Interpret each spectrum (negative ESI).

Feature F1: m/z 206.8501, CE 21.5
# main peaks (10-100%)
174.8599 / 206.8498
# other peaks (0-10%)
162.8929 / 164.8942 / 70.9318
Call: Likely inorganic or metal-containing ion. Confidence 0.80. Retention time: 32.7 min.

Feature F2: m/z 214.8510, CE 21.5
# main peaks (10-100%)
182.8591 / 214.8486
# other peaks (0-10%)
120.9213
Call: Likely inorganic or metal-containing ion. A better scan would help confirm this. Confidence 0.78. The spectrum may be mixed. Retention time: 32.7 min.

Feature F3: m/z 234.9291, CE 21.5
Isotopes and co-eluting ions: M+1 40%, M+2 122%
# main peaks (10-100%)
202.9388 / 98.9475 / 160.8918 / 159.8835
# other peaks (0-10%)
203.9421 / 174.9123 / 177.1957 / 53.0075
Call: Likely inorganic or metal-containing ion. Confidence 0.80. Retention time: 32.7 min.

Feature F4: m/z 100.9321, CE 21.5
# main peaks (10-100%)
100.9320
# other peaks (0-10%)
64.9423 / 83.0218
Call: Likely inorganic or metal-containing ion. A better scan would help confirm this. Confidence 0.78. Retention time: 32.7 min.

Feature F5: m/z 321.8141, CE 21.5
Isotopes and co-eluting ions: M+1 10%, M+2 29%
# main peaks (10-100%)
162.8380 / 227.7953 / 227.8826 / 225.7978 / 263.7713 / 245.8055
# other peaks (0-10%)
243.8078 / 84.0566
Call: Likely inorganic or metal-containing ion. Confidence 0.80. Retention time: 32.7 min.

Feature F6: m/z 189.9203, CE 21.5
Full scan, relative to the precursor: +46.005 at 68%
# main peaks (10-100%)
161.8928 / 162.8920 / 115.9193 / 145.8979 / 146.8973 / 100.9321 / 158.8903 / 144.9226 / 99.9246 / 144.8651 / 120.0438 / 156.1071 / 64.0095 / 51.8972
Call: Likely inorganic or metal-containing ion. Confidence 0.80. Retention time: 32.7 min.

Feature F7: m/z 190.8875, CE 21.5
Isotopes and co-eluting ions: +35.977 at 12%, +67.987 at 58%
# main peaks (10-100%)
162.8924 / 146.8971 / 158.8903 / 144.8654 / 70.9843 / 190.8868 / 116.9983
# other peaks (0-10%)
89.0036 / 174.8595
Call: Likely inorganic or metal-containing ion. Confidence 0.80. Retention time: 32.7 min.

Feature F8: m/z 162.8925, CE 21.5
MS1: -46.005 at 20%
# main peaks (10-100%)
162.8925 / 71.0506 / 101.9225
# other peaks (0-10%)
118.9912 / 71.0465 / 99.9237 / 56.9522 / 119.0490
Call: Likely inorganic or metal-containing ion. A better scan would help confirm this. Confidence 0.78. Retention time: 32.7 min.

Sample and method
Organism or sample type: Solanum lycopersicum
MS platform: Thermo Q Exactive Plus Orbitrap
Preparation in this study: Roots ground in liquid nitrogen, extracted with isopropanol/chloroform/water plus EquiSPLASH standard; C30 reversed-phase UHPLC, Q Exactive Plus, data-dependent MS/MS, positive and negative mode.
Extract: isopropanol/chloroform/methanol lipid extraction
Method: C30 reversed phase, negative mode
Treatment: hypoxia (48 h waterlogging)
Material: roots
Strain: Moneymaker
Project: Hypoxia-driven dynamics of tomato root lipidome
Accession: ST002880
